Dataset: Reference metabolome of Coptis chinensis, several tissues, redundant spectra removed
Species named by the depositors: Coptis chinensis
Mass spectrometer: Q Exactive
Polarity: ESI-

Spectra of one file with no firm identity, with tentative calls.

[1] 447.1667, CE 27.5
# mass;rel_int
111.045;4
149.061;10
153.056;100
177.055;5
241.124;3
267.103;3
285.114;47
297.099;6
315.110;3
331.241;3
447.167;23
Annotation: Ion C23H27O9-, likely [M-H]- of C23H28O9; structure open.

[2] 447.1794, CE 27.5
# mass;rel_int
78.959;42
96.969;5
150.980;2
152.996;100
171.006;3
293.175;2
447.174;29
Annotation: Tentative composition C20H32O9P-.

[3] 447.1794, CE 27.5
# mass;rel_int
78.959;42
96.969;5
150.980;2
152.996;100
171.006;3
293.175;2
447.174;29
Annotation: Tentative composition C20H32O9P-.

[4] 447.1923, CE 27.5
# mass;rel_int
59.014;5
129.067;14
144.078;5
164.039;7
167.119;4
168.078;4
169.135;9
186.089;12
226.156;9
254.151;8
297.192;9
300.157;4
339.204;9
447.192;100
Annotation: Ranked ion formulas (unconfirmed): C18H31N4O7S-, score 0.19. Small ions: 169.135 C9H17N2O-, 144.078 C5H10N3O2-, 129.067 C5H9N2O2-.

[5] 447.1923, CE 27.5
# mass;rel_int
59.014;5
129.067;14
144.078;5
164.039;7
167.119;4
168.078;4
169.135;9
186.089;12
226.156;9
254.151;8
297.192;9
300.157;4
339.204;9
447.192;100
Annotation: Ranked ion formulas (unconfirmed): C18H31N4O7S-, score 0.19. Small ions: 169.135 C9H17N2O-, 144.078 C5H10N3O2-, 129.067 C5H9N2O2-.

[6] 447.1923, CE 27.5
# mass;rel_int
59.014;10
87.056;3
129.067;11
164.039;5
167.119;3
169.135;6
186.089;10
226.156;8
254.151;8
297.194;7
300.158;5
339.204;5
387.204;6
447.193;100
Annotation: Small ions: 169.135 C9H17N2O-, 129.067 C5H9N2O2-, 59.014 C2H3O2-.

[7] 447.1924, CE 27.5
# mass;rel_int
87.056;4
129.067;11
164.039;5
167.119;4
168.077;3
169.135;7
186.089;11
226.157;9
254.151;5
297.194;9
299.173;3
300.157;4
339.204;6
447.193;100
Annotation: Ranked ion formulas (unconfirmed): C18H31N4O7S-, score 0.18. Small ions: 169.135 C9H17N2O-, 129.067 C5H9N2O2-, 87.056 C3H7N2O-.

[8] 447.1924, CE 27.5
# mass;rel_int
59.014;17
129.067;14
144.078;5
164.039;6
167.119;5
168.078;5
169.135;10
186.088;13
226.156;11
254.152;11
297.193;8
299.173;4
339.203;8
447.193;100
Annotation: Ranked ion formulas (unconfirmed): C18H31N4O7S-, score 0.14. Small ions: 144.078 C5H10N3O2-, 129.067 C5H9N2O2-, 59.014 C2H3O2-.
